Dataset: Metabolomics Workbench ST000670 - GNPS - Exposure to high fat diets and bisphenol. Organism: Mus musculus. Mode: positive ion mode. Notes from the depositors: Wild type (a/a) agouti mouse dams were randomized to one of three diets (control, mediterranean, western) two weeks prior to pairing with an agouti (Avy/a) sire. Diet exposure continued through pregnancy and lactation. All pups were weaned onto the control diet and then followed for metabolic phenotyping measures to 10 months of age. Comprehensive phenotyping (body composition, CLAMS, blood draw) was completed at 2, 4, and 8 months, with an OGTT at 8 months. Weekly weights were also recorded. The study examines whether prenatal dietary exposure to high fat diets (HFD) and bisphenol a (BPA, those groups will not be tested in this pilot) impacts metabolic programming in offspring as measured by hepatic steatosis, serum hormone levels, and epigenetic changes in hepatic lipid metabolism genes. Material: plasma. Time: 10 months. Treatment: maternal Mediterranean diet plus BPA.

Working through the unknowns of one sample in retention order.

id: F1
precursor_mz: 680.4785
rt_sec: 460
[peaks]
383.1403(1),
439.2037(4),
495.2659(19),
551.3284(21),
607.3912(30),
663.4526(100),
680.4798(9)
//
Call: [M+NH4]+ of C42H63O4P, probably Tris(2,4-di-tert-butylphenyl)phosphate, CC(C)(C)c1ccc(OP(=O)(Oc2ccc(C(C)(C)C)cc2C(C)(C)C)Oc2ccc(C(C)(C)C)cc2C(C)(C)C)c(C(C)(C)C)c1. Confidence 0.73.
Peaks: 439.2037 C26H32O4P+ | 495.2659 C30H40O4P+ loss of C12H27N | 551.3284 C34H48O4P+ loss of C8H19N | 607.3912 C38H56O4P+ loss of C4H11N | 663.4526 C42H64O4P+ loss of NH3 | 680.4798 C42H67NO4P+ (precursor)
Candidates for C42H63O4P [M+NH4]+, with the chance of each: 73% Tris(2,4-di-tert-butylphenyl)phosphate, CC(C)(C)c1ccc(OP(=O)(Oc2ccc(C(C)(C)C)cc2C(C)(C)C)Oc2ccc(C(C)(C)C)cc2C(C)(C)C)c(C(C)(C)C)c1 | 4% tris(3,5-ditert-butylphenyl) phosphate, CC(C)(C)c1cc(OP(=O)(Oc2cc(C(C)(C)C)cc(C(C)(C)C)c2)Oc2cc(C(C)(C)C)cc(C(C)(C)C)c2)cc(C(C)(C)C)c1 | 23% other

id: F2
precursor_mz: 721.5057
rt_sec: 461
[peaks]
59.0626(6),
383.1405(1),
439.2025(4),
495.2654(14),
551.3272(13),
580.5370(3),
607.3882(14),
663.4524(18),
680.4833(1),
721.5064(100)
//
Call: Best ion formula, uncertain: C44H70N2O4P+. This ion alone may not settle the call. Confidence 0.87.
Peaks: 439.2025 C26H32O4P+ | 495.2654 C30H40O4P+ | 551.3272 C34H48O4P+ loss of C10H22N2 | 607.3882 C38H56O4P+ loss of C6H14N2 | 663.4524 C42H64O4P+ loss of C2H6N2 | 721.5064 C44H70N2O4P+ (precursor)

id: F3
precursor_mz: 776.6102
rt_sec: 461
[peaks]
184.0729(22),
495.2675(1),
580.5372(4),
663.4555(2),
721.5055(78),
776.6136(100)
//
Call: Best ion formula, uncertain: C43H87NO8P+. A better scan would help confirm this.

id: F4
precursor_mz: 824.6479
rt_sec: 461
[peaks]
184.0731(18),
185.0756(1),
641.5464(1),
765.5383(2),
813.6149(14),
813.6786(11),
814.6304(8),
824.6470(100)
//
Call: Best ion formula, uncertain: C48H89NO7P+. The selected precursor is its M+2 isotope peak.

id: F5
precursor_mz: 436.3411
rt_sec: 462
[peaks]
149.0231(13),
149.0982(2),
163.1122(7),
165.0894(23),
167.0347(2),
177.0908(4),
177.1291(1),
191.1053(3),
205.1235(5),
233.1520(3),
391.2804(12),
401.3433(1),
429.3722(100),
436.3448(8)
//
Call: Composition C26H46NO4+; not identified further. A better scan would help confirm this. Some main peaks are unassigned, so the spectrum may be mixed.

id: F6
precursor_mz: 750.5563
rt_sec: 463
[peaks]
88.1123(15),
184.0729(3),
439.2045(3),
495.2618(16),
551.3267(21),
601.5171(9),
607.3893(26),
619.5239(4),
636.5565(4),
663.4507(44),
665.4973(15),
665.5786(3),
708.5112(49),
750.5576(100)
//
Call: Precursor loses C3H6 to 708.5112. Fragments with one fitting formula: 88.1123 C5H14N+.

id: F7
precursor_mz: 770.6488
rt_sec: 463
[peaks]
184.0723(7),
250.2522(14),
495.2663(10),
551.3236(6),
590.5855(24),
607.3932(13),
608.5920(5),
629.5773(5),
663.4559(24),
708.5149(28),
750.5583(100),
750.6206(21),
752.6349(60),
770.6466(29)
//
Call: Composition C45H88NO8+; not identified further.

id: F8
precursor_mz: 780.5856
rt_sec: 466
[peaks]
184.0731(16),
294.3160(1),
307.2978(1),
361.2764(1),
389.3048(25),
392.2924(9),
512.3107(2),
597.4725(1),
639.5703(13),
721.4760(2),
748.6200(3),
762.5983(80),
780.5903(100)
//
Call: Best ion formula, uncertain: C45H83NO7P+.

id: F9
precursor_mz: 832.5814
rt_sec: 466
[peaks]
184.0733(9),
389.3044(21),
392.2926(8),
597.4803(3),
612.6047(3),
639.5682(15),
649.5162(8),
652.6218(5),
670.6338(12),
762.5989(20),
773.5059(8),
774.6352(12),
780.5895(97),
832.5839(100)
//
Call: Best ion formula, uncertain: C48H83NO8P+. A better scan would help confirm this.

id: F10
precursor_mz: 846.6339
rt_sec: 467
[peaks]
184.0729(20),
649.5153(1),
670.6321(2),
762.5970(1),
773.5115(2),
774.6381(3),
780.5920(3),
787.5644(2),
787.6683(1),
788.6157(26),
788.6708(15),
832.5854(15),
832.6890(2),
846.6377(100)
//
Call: Best ion formula, uncertain: C48H90NNaO7P+. A better scan would help confirm this.

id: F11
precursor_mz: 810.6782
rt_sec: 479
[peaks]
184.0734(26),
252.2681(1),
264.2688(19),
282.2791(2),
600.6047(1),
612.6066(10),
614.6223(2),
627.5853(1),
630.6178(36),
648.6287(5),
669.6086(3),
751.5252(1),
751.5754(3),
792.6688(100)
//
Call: Tentatively the lipid HexCer 42:2;O2 (C48H91NO8, [M+H]+). Confidence 0.55.
Peaks: 184.0734 C9H12O4+• | 264.2688 C18H34N+ | 612.6066 C42H78NO+ loss of C6H14O7 | 630.6178 C42H80NO2+ loss of C6H12O6 | 648.6287 C42H82NO3+ loss of C6H10O5 | 792.6688 C48H90NO7+ loss of H2O

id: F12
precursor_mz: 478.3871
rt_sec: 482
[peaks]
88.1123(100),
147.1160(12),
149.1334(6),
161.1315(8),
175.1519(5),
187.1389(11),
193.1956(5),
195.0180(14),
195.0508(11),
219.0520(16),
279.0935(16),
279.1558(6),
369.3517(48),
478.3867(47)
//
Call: Best ion formula, uncertain: C29H52NO4+. A better scan would help confirm this. Confidence 0.87.
Peaks: 88.1123 C5H14N+ | 147.1160 C11H15+ | 149.1334 C11H17+ | 161.1315 C12H17+ | 193.1956 C14H25+ | 369.3517 C27H45+ loss of C2H7NO4 | 478.3867 C29H52NO4+ (precursor)

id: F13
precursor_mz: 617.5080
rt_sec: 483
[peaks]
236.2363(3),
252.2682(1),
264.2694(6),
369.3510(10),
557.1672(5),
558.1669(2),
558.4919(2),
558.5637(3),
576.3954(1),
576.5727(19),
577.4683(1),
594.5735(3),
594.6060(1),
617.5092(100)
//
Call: Best ion formula, uncertain: C37H70NaO5+.

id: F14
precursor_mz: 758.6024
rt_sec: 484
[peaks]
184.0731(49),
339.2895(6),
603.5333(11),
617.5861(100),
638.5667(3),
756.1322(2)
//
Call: Best ion formula, uncertain: C43H85NO7P+. Confidence 0.83.
Peaks: 184.0731 C5H15NO4P+ | 339.2895 C21H39O3+ | 603.5333 C39H71O4+ loss of C4H14NO3P | 617.5861 C41H77O3+ loss of C2H8NO4P

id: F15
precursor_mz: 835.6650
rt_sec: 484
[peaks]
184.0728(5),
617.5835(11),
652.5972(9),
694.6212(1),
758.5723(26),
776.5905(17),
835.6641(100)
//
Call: Best ion formula, uncertain: C47H93N2NaO6P+.

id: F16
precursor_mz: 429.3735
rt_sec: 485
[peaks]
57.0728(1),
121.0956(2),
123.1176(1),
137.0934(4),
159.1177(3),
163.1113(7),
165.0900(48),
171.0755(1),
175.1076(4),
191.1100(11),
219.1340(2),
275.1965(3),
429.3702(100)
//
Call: Best ion formula, uncertain: C29H49O2+. A better scan would help confirm this.

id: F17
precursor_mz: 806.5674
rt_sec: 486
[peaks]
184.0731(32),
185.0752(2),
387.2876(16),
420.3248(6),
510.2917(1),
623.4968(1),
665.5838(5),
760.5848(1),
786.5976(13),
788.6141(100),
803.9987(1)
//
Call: Best ion formula, uncertain: C46H81NO8P+.

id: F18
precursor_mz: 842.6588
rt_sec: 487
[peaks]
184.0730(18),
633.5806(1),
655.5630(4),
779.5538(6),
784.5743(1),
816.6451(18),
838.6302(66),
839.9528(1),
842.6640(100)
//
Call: Best ion formula, uncertain: C48H93NO8P+.

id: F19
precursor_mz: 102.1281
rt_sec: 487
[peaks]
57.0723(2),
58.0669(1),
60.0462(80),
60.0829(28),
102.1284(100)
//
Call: Best ion formula, uncertain: C6H16N+.

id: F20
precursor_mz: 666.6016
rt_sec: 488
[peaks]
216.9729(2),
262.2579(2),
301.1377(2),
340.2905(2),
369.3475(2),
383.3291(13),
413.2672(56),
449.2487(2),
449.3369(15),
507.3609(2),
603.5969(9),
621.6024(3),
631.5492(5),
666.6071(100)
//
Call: Best ion formula, uncertain: C41H80NO5+. A better scan would help confirm this.

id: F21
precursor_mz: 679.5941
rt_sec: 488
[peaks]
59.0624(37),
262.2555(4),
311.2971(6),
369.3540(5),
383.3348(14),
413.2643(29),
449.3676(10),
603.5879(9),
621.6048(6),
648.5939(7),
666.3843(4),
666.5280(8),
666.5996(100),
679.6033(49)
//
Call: Likely inorganic or metal-containing ion. A better scan would help confirm this. Confidence 0.78.

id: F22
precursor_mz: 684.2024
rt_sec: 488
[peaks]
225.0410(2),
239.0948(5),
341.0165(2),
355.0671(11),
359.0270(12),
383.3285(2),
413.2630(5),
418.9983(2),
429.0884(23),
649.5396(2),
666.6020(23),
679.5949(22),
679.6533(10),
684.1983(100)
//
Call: Likely siloxane background ion. A better scan would help confirm this. Confidence 0.93.

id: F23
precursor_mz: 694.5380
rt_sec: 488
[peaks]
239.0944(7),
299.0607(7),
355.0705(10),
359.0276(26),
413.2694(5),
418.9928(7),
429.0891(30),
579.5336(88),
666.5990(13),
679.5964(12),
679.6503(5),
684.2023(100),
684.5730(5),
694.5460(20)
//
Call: Composition C37H77NO8P+; not identified further. Some main peaks are unassigned, so the spectrum may be mixed.

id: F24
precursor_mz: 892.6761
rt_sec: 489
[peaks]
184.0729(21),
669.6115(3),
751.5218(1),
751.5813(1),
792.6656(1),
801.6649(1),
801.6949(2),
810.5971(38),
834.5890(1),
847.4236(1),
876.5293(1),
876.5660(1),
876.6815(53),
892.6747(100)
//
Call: Best ion formula, uncertain: C52H95NO8P+. A better scan would help confirm this. Confidence 0.82.
Peaks: 184.0729 C5H15NO4P+ | 810.5971 C46H85NO8P+ loss of C6H10 | 892.6747 C52H95NO8P+ (precursor)

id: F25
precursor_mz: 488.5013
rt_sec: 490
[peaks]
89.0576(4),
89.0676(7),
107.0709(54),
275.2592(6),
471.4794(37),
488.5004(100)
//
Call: Likely formula C30H62O3 ([M+NH4]+, ion C30H66NO3+). A better scan would help confirm this. Confidence 0.78.
Peaks: 107.0709 C4H11O3+ | 275.2592 C16H35O3+ | 471.4794 C30H63O3+ loss of NH3 | 488.5004 C30H66NO3+ (precursor)
Candidates for C30H62O3 [M+NH4]+, with the chance of each: 16% 1-[2-(2-tridecoxyethoxy)ethoxy]tridecane, CCCCCCCCCCCCCOCCOCCOCCCCCCCCCCCCC | 7% 1-[2-(2-dodecoxyethoxy)ethoxy]tetradecane, CCCCCCCCCCCCCCOCCOCCOCCCCCCCCCCCC | 3% CCCCCCCCCCCCCCCCCCCCCCCCCCOCCOCCO (in silico) | 74% other

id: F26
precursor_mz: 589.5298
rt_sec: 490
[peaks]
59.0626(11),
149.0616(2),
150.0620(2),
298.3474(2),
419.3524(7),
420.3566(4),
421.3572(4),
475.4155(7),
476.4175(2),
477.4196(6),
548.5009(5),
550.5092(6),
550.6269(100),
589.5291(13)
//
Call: Composition C37H69N2O3+; not identified further. This ion alone may not settle the call. Some main peaks are unassigned, so the spectrum may be mixed.

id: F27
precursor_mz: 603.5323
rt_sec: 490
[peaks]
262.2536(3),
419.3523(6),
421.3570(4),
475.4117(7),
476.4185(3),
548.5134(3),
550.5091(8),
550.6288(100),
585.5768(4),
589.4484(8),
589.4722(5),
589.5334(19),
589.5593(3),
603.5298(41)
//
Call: Best ion formula, uncertain: C39H71O4+. A better scan would help confirm this. Some main peaks are unassigned, so the spectrum may be mixed.

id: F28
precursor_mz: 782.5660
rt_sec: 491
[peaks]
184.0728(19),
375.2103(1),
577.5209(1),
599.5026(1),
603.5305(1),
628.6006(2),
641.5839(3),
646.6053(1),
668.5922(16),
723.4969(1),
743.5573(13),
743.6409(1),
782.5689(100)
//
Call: Probably PC 36:4, C44H80NO8P, as [M+H]+. Confidence 0.87.
Peaks: 184.0728 C5H15NO4P+ | 577.5209 C37H69O4+ | 599.5026 C39H67O4+ loss of C5H14NO4P | 641.5839 C43H77O3+ loss of CH4NO5P | 723.4969 C41H72O8P+ loss of C3H9N | 743.5573 C42H80O8P+ loss of C2HN | 782.5689 C44H81NO8P+ (precursor)

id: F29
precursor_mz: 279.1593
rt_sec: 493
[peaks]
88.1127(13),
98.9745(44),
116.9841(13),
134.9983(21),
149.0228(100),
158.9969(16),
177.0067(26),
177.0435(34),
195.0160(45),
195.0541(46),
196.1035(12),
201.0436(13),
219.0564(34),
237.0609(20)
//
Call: Likely formula C16H22O4 ([M+H]+, ion C16H23O4+). Some main peaks are unassigned, so the spectrum may be mixed.
